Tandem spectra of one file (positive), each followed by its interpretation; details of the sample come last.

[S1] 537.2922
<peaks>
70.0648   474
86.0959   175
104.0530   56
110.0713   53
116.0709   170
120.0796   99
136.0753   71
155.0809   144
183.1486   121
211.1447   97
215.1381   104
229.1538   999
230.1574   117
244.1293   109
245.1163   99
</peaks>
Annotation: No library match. No formula scored well. By mass alone: 120.0796 C8H10N+, 116.0709 C5H10NO2+, 86.0959 C5H12N+, 70.0648 C4H8N+. Commonly read as 86.0959 (leucine or isoleucine immonium), 70.0648 (proline immonium), though other structures fit. tR 7.1 min.

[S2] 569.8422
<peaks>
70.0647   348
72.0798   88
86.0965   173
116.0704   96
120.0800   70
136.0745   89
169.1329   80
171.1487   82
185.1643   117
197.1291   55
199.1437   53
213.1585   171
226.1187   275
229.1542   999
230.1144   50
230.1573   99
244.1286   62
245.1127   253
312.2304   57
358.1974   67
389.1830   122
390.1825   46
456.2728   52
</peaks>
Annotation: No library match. No formula scored well. By mass alone: 120.0800 C8H10N+, 116.0704 C5H10NO2+, 86.0965 C5H12N+, 72.0798 C4H10N+, 70.0647 C4H8N+. Commonly read as 86.0965 (leucine or isoleucine immonium), 70.0647 (proline immonium), though other structures fit. tR 7.1 min.

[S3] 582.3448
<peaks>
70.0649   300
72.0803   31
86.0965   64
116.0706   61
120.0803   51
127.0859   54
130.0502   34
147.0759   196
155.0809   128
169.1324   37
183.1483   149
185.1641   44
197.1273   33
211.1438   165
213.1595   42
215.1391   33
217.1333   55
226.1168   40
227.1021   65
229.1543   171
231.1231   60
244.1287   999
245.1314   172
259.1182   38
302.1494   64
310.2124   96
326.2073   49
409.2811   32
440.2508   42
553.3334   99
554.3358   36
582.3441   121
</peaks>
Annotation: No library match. No formula scored well. By mass alone: 120.0803 C8H10N+, 116.0706 C5H10NO2+, 86.0965 C5H12N+, 70.0649 C4H8N+. Commonly read as 70.0649 (proline immonium), though other structures fit. tR 7.1 min.

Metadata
Sample origin: Burkholderia
Mass spectrometer: impact
Extract: solid-phase extraction
Time: 24 h
Medium: LB
Strain: Burkholderia cenocepacia C5424
Study: Burkholderia trimethoprim LB
Accession: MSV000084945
